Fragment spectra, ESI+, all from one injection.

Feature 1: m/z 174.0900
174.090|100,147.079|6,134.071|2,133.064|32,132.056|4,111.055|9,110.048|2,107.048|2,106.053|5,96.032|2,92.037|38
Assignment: Precursor loses HCN to 147.079. By mass alone: 134.071 C7H8N3+, 132.056 C7H6N3+. No confident formula. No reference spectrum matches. Retention time: 11.2 min.

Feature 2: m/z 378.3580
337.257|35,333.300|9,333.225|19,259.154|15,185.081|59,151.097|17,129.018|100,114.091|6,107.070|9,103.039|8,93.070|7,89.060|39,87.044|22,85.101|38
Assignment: Tentative composition C21H48NO4+. A better scan would help confirm this. Retention time: 11.2 min.

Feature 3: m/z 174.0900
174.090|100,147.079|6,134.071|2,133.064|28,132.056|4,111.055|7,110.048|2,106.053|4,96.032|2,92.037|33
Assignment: Precursor loses HCN to 147.079. By mass alone: 134.071 C7H8N3+, 132.056 C7H6N3+. No confident formula. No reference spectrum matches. Retention time: 11.3 min.

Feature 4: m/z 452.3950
435.368|18 (C24H51O6+),301.274|26,257.248|11,213.221|14 (C14H29O+),133.086|24,117.091|14 (C6H13O2+),111.117|16 (C8H15+),103.075|13 (C5H11O2+),99.117|13 (C7H15+),97.101|24 (C7H13+),89.060|95,87.081|11 (C5H11O+),87.044|15 (C4H7O2+),85.101|100 (C6H13+)
Assignment: [M+NH4]+ of C24H50O6; a weak lead is CCCCCCCCCCCCCCOCCOCCOCCOCCOCCO or something close to it. Confidence 0.52. Retention time: 11.3 min.

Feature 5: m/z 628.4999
415.255|20 (C18H39O10+),177.112|18 (C8H17O4+),133.086|67,89.060|100 (C4H9O2+),87.044|8 (C4H7O2+)
Assignment: [M+NH4]+ of C32H66O10; a weak lead is CCCCCCCCCCCCCCOCCOCCOCCOCCOCCOCCOCCOCCOCCO or something close to it. Confidence 0.66. Retention time: 11.3 min.
Ranked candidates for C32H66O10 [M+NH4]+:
- 66% CCCCCCCCCCCCCCOCCOCCOCCOCCOCCOCCOCCOCCOCCO
- 34% other

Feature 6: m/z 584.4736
371.228|26 (C16H35O9+),177.112|21 (C8H17O4+),133.086|67,89.060|100 (C4H9O2+),87.044|5 (C4H7O2+)
Assignment: [M+NH4]+ of C30H62O9; a weak lead is CCCCCCCCCCCCCCOCCOCCOCCOCCOCCOCCOCCOCCO or something close to it. Likely class: Organooxygen compounds. Confidence 0.60. Retention time: 11.3 min.
Ranked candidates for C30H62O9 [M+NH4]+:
- 60% CCCCCCCCCCCCCCOCCOCCOCCOCCOCCOCCOCCOCCO
- 40% other

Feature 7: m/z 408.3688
391.343|5 (C22H47O5+),257.248|5,195.123|89 (C8H19O5+),177.112|7,151.097|7 (C6H15O4+),133.086|40,131.107|6 (C7H15O2+),107.070|7 (C4H11O3+),89.060|100,87.044|4 (C4H7O2+),85.101|10 (C6H13+)
Assignment: [M+NH4]+ of C22H46O5; a weak lead is 2-[2-[2-(2-tetradecoxyethoxy)ethoxy]ethoxy]ethanol, CCCCCCCCCCCCCCOCCOCCOCCOCCO or something close to it. Confidence 0.63. Retention time: 11.3 min.
Ranked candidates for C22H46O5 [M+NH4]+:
- 63% 2-[2-[2-(2-tetradecoxyethoxy)ethoxy]ethoxy]ethanol, CCCCCCCCCCCCCCOCCOCCOCCOCCO
- 37% other

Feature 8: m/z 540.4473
327.202|52 (C14H31O8+),283.175|5 (C12H27O7+),239.149|5 (C10H23O6+),196.170|8 (C12H22NO+),177.112|19,133.086|83,89.060|100
Assignment: [M+NH4]+ of C28H58O8; a weak lead is CCCCCCCCCCCCCCOCCOCCOCCOCCOCCOCCOCCO or something close to it. Confidence 0.60. Retention time: 11.4 min.
Ranked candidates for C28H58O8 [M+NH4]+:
- 60% CCCCCCCCCCCCCCOCCOCCOCCOCCOCCOCCOCCO
- 40% other

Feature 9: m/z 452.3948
239.149|74 (C10H23O6+),195.123|5 (C8H19O5+),177.112|10,151.097|8 (C6H15O4+),133.086|70,89.060|100,85.101|15 (C6H13+)
Assignment: Likely CCCCCCCCCCCCCCOCCOCCOCCOCCOCCO or a close isomer (C24H50O6, [M+NH4]+). Likely class: Organooxygen compounds. Confidence 0.74. Retention time: 11.4 min.
Ranked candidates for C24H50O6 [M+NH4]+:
- 74% CCCCCCCCCCCCCCOCCOCCOCCOCCOCCO
- 26% other

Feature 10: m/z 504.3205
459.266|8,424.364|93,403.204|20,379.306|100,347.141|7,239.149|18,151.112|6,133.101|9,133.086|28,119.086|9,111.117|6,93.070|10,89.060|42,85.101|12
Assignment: Precursor loses SO3 to 424.364. By mass alone: 151.112 C10H15O+, 119.086 C9H11+, 111.117 C8H15+, 93.070 C7H9+, 89.060 C4H9O2+, 85.101 C6H13+. Possible markers: 89.060 (polyethylene glycol unit). No confident formula. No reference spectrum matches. Retention time: 11.4 min.

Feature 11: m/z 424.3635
424.369|9,407.338|10 (C22H47O6+),379.306|37 (C20H43O6+),256.264|16,239.149|29 (C10H23O6+),177.112|13,140.107|10,133.101|9,133.086|66,123.117|9 (C9H15+),93.070|10 (C7H9+),89.060|100,87.044|6 (C4H7O2+),85.101|23 (C6H13+)
Assignment: [M+NH4]+ of C22H46O6; a weak lead is Laureth-5, CCCCCCCCCCCCOCCOCCOCCOCCOCCO or something close to it. Confidence 0.67. Retention time: 11.4 min.
Ranked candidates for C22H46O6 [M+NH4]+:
- 67% Laureth-5, CCCCCCCCCCCCOCCOCCOCCOCCOCCO
- 3% CCCCCCCC(C)CCCOCCOCCOCCOCCOCCO
- 3% CCCCCCCCC(C)CCOCCOCCOCCOCCOCCO
- 27% other

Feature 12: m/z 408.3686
391.342|38 (C22H47O5+),195.123|38 (C8H19O5+),177.112|10,151.097|6 (C6H15O4+),133.086|43,107.070|5 (C4H11O3+),89.060|100,85.101|15 (C6H13+)
Assignment: [M+NH4]+ of C22H46O5; a weak lead is 2-[2-[2-(2-tetradecoxyethoxy)ethoxy]ethoxy]ethanol, CCCCCCCCCCCCCCOCCOCCOCCOCCO or something close to it. Confidence 0.69. Retention time: 11.5 min.
Ranked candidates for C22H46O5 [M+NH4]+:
- 69% 2-[2-[2-(2-tetradecoxyethoxy)ethoxy]ethoxy]ethanol, CCCCCCCCCCCCCCOCCOCCOCCOCCO
- 31% other

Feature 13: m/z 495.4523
432.384|5 (C28H50NO2+),282.279|35 (C18H36NO+),265.253|6 (C18H33O+),247.242|6 (C18H31+),168.138|21 (C10H18NO+),151.112|95 (C10H15O+),150.128|9 (C10H16N+),133.101|100,110.096|9 (C7H12N+),107.086|5 (C8H11+),105.070|6 (C8H9+),93.070|96 (C7H9+),91.054|7 (C7H7+),81.070|5 (C6H9+)
Assignment: Tentative composition C30H59N2O3+. This ion alone may not settle the call. Confidence 0.74. Retention time: 11.5 min.

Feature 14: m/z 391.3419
391.344|5 (C22H47O5+ precursor),195.123|23 (C8H19O5+),177.113|5,151.097|7 (C6H15O4+),149.023|49,133.086|37,107.071|7 (C4H11O3+),89.060|100,85.101|16 (C6H13+),83.086|4 (C6H11+)
Assignment: Likely 2-[2-[2-(2-tetradecoxyethoxy)ethoxy]ethoxy]ethanol, CCCCCCCCCCCCCCOCCOCCOCCOCCO or a close isomer (C22H46O5, [M+H]+). Confidence 0.71. Retention time: 11.5 min.
Ranked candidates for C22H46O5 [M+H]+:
- 71% 2-[2-[2-(2-tetradecoxyethoxy)ethoxy]ethoxy]ethanol, CCCCCCCCCCCCCCOCCOCCOCCOCCO
- 29% other

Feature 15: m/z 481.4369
418.369|9 (C27H48NO2+),282.279|35 (C18H36NO+),265.253|7 (C18H33O+),247.242|5 (C18H31+),182.154|5 (C11H20NO+),154.123|100 (C9H16NO+),137.096|21 (C9H13O+),136.112|22 (C9H14N+),119.086|35 (C9H11+),110.096|5 (C7H12N+),109.101|11 (C8H13+),95.086|22 (C7H11+),93.070|28 (C7H9+),91.054|7 (C7H7+)
Assignment: Tentative composition C29H57N2O3+. Confidence 0.55. Retention time: 11.5 min.

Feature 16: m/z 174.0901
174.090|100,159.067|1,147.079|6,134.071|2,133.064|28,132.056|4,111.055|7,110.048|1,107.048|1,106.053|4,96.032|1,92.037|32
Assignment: Precursor loses HCN to 147.079. By mass alone: 134.071 C7H8N3+, 132.056 C7H6N3+. No confident formula. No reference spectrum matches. Retention time: 11.5 min.

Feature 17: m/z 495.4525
432.384|10 (C28H50NO2+),284.267|13,283.263|8 (C18H35O2+),282.279|37 (C18H36NO+),265.253|6 (C18H33O+),247.242|6 (C18H31+),168.138|29 (C10H18NO+),151.112|90 (C10H15O+),150.128|10 (C10H16N+),133.101|100,110.096|9 (C7H12N+),93.070|90 (C7H9+),91.054|6 (C7H7+),81.070|5 (C6H9+)
Assignment: Tentative composition C30H59N2O3+. This ion alone may not settle the call. Confidence 0.65. Retention time: 11.5 min.

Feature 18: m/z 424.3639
379.306|31 (C20H43O6+),351.272|7,256.263|14,239.149|27 (C10H23O6+),177.112|10,169.122|13 (C10H17O2+),151.112|49 (C10H15O+),133.101|60,133.086|53,107.086|8 (C8H11+),93.070|48 (C7H9+),89.060|100,87.044|8 (C4H7O2+),85.101|22 (C6H13+)
Assignment: [M+NH4]+ of C22H46O6; a weak lead is Laureth-5, CCCCCCCCCCCCOCCOCCOCCOCCOCCO or something close to it. Confidence 0.63. Retention time: 11.5 min.
Ranked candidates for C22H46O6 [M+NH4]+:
- 63% Laureth-5, CCCCCCCCCCCCOCCOCCOCCOCCOCCO
- 37% other

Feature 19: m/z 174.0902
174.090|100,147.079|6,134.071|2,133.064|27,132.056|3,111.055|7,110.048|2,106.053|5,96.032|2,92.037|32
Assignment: Precursor loses HCN to 147.079. By mass alone: 134.071 C7H8N3+, 132.056 C7H6N3+. No confident formula. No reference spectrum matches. Retention time: 11.6 min.

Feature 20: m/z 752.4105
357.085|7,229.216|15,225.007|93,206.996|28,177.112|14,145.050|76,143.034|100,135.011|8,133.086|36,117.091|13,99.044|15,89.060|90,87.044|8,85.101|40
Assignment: By mass alone: 145.050 C6H9O4+, 143.034 C6H7O4+, 117.091 C6H13O2+, 99.044 C5H7O2+, 89.060 C4H9O2+, 87.044 C4H7O2+, 85.101 C6H13+. Possible markers: 89.060 (polyethylene glycol unit). No confident formula. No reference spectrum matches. Retention time: 11.6 min.

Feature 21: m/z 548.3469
468.390|100,423.332|69 (C22H47O7+),283.175|11 (C12H27O7+),273.243|4 (C16H33O3+),229.217|8 (C14H29O2+),177.112|13 (C8H17O4+),133.086|32,93.070|5 (C7H9+),89.060|49 (C4H9O2+),85.101|12 (C6H13+)
Assignment: Tentative composition C24H54NO10S+. The call may need more than this one scan. Confidence 0.57. Retention time: 11.6 min.
Ranked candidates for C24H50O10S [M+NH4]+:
- 30% CCCCCCCCCCCCOCCOCCOCCOCCOCCOCCOS(=O)(=O)O
- 70% other

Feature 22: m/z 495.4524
282.279|14 (C18H36NO+),169.122|42 (C10H17O2+),168.139|8 (C10H18NO+),154.123|8 (C9H16NO+),151.112|99 (C10H15O+),133.101|100,123.117|8 (C9H15+),107.086|11 (C8H11+),105.070|7 (C8H9+),93.070|69 (C7H9+),91.054|6 (C7H7+),81.070|5 (C6H9+)
Assignment: Tentative composition C30H59N2O3+. This ion alone may not settle the call. Confidence 0.72. Retention time: 11.6 min.

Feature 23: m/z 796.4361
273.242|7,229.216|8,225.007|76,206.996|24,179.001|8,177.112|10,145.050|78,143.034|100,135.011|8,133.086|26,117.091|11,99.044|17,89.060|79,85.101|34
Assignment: By mass alone: 145.050 C6H9O4+, 143.034 C6H7O4+, 117.091 C6H13O2+, 99.044 C5H7O2+, 89.060 C4H9O2+, 85.101 C6H13+. Possible markers: 89.060 (polyethylene glycol unit). No confident formula. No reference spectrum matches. Retention time: 11.7 min.

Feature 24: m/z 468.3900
468.390|33 (C24H54NO7+ precursor),423.332|57 (C22H47O7+),283.175|22 (C12H27O7+),273.242|6,229.216|16 (C14H29O2+),177.112|19,141.164|4 (C10H21+),133.086|59,117.091|5 (C6H13O2+),89.060|100,85.101|22 (C6H13+)
Assignment: [M+NH4]+ of C24H50O7; a weak lead is Hexaethylene glycol monododecyl ether, CCCCCCCCCCCCOCCOCCOCCOCCOCCOCCO or something close to it. Confidence 0.51. Retention time: 11.7 min.
Ranked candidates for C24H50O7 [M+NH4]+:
- 19% Hexaethylene glycol monododecyl ether, CCCCCCCCCCCCOCCOCCOCCOCCOCCOCCO
- 15% CCCCCCCCCCOCCOCCOCCOCCOCCOCCOCC
- 66% other

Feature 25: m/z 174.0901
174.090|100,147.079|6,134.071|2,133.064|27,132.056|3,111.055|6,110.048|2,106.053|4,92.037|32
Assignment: Precursor loses HCN to 147.079. By mass alone: 134.071 C7H8N3+, 132.056 C7H6N3+. No confident formula. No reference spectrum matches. Retention time: 11.7 min.

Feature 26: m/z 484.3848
467.358|16 (C24H51O8+),327.202|10 (C14H31O8+),273.242|5,257.267|5,229.216|7 (C14H29O2+),177.112|16 (C8H17O4+),151.112|9 (C10H15O+),133.101|10,133.086|57,117.091|6 (C6H13O2+),93.070|12 (C7H9+),89.060|100 (C4H9O2+),87.044|5 (C4H7O2+),85.101|24 (C6H13+)
Assignment: [M+NH4]+ of C24H50O8; a weak lead is CCCCCCCCCCOCCOCCOCCOCCOCCOCCOCCO or something close to it. Confidence 0.64. Retention time: 11.8 min.
Ranked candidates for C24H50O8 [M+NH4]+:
- 64% CCCCCCCCCCOCCOCCOCCOCCOCCOCCOCCO
- 36% other

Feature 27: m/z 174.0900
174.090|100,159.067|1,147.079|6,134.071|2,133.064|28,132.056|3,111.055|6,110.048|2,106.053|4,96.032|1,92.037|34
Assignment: Precursor loses HCN to 147.079. By mass alone: 134.071 C7H8N3+, 132.056 C7H6N3+. No confident formula. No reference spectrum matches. Retention time: 11.8 min.

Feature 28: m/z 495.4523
418.368|14 (C27H48NO2+),282.279|41 (C18H36NO+),247.242|7 (C18H31+),154.123|100 (C9H16NO+),151.112|13 (C10H15O+),137.096|29 (C9H13O+),136.112|25 (C9H14N+),133.101|13,119.086|43 (C9H11+),109.101|12 (C8H13+),95.086|25 (C7H11+),93.070|37 (C7H9+),91.054|8 (C7H7+),89.060|9
Assignment: Tentative composition C30H59N2O3+. This ion alone may not settle the call. Confidence 0.81. Retention time: 11.9 min.

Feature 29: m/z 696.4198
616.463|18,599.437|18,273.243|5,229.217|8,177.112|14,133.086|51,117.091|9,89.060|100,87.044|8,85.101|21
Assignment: Precursor loses SO3 to 616.463. By mass alone: 117.091 C6H13O2+, 89.060 C4H9O2+, 87.044 C4H7O2+, 85.101 C6H13+. Possible markers: 89.060 (polyethylene glycol unit). No confident formula. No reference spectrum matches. Retention time: 11.9 min.

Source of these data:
Source given for the study: environmental samples
Acquired on: Q Exactive
Study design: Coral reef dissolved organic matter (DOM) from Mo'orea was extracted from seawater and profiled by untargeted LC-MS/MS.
Material: seawater DOM (PPL extract)
Setting: coral reef, Mo'orea
Method: Q Exactive LC-MS/MS, PPL extract
Dataset: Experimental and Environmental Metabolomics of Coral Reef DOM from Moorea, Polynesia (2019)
